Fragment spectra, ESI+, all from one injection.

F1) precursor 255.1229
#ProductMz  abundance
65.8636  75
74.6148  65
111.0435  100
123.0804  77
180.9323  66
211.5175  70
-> Best ion formula, uncertain: C13H19O5+. A better scan would help confirm this. Some main peaks are unassigned, so the spectrum may be mixed. The spectrum may be mixed. Observed at 13.7 min. Energy setting: 30.

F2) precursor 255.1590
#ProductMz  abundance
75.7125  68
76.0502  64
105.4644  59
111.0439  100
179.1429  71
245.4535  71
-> Best ion formula, uncertain: C14H23O4+. Some main peaks are unassigned, so the spectrum may be mixed. The spectrum may be mixed. Observed at 13.7 min. Energy setting: 30.

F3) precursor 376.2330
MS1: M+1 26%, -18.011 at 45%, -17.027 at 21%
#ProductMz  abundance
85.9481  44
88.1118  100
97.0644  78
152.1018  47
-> Best ion formula, uncertain: C18H34NO7+. A better scan would help confirm this. Estimated probability 0.86. Observed at 13.7 min. Energy setting: 30.
Annotated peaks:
- 97.0644 C6H9O+
- 88.1118 C5H14N+

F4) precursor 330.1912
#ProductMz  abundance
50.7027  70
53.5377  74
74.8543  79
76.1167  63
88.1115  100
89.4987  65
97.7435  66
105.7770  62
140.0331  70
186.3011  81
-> Best ion formula, uncertain: C16H28NO6+. A better scan would help confirm this. Some main peaks are unassigned, so the spectrum may be mixed. The spectrum may be mixed. Observed at 13.7 min. Energy setting: 30.

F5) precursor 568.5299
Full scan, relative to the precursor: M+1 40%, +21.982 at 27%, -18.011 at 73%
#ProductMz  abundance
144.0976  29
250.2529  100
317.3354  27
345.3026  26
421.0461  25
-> The ion is C35H70NO4+. Observed at 13.7 min. Energy setting: 30.

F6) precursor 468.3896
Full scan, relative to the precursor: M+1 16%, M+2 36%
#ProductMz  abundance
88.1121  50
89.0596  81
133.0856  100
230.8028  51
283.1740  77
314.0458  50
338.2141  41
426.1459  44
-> Best ion formula, uncertain: C24H54NO7+. Estimated probability 0.62. Observed at 13.7 min. Energy setting: 30.
Annotated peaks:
- 283.1740 C12H27O7+

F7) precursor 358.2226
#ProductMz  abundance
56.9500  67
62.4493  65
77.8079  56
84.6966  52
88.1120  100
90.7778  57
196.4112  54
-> Best ion formula, uncertain: C18H32NO6+. Another ion of the same compound would help confirm this. Some main peaks are unassigned, so the spectrum may be mixed. The spectrum may be mixed. Observed at 13.7 min. Energy setting: 30.

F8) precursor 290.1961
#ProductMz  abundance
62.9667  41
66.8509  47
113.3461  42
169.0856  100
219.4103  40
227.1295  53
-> Best ion formula, uncertain: C14H28NO5+. A better scan would help confirm this. Some main peaks are unassigned, so the spectrum may be mixed. The spectrum may be mixed. Observed at 13.7 min. Energy setting: 30.

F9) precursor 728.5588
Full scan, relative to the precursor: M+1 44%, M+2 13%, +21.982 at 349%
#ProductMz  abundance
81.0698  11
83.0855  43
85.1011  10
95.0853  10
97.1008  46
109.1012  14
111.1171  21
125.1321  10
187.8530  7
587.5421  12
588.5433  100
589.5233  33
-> The ion is C41H79NO7P+. Class: Glycerophospholipids. A better scan would help confirm this. Estimated probability 0.96. Observed at 13.7 min. Energy setting: 30.
Annotated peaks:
- 125.1321 C9H17+
- 111.1171 C8H15+
- 109.1012 C8H13+
- 97.1008 C7H13+
- 95.0853 C7H11+
- 85.1011 C6H13+
- 83.0855 C6H11+
- 81.0698 C6H9+

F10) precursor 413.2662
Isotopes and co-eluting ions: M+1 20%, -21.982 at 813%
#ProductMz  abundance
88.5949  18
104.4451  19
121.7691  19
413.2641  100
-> The ion is C24H38NaO4+. A better scan would help confirm this. Observed at 13.7 min. Energy setting: 30.

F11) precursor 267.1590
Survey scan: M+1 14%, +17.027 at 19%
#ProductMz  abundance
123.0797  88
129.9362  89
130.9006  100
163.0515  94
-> Best ion formula, uncertain: C15H23O4+. A better scan would help confirm this. Some main peaks are unassigned, so the spectrum may be mixed. Observed at 13.7 min. Energy setting: 30.

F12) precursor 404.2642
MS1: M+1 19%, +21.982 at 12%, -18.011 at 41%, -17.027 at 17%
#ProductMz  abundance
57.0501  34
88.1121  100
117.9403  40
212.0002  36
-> Best ion formula, uncertain: C20H38NO7+. A better scan would help confirm this. Some main peaks are unassigned, so the spectrum may be mixed. Observed at 13.7 min. Energy setting: 30.

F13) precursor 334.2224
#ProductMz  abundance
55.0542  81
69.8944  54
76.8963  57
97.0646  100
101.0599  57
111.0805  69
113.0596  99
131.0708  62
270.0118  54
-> Best ion formula, uncertain: C16H32NO6+. Estimated probability 0.77. The spectrum may be mixed. Observed at 13.7 min. Energy setting: 30.
Annotated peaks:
- 131.0708 C6H11O3+
- 113.0596 C6H9O2+
- 111.0805 C7H11O+
- 101.0599 C5H9O2+
- 97.0646 C6H9O+
- 55.0542 C4H7+

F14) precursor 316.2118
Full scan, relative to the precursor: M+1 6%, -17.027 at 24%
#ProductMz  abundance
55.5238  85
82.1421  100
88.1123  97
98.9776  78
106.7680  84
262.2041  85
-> Best ion formula, uncertain: C16H30NO5+. A better scan would help confirm this. Some main peaks are unassigned, so the spectrum may be mixed. Observed at 13.7 min. Energy setting: 30.

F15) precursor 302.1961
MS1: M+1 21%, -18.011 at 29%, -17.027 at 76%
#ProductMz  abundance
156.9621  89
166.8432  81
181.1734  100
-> Best ion formula, uncertain: C15H28NO5+. A better scan would help confirm this. Some main peaks are unassigned, so the spectrum may be mixed. Observed at 13.7 min. Energy setting: 30.

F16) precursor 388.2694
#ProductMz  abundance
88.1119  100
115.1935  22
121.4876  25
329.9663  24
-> Best ion formula, uncertain: C20H38NO6+. Another ion of the same compound would help confirm this. Estimated probability 0.77. The spectrum may be mixed. Observed at 13.7 min. Energy setting: 30.
Annotated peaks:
- 88.1119 C5H14N+

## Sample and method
Species: Caenorhabditis elegans
Acquired on: Thermo Orbitrap ID-X Tribrid
Sample metadata: material: whole worms (day 1 adults); method: positive mode lipidomics, C18; genotype: osm-8(dr170) ptr-23(dr180) double mutant; time: day 1 adult; medium: NGM plates with OP50, 51 mM NaCl; sample source: C.Elegans tissue
Title: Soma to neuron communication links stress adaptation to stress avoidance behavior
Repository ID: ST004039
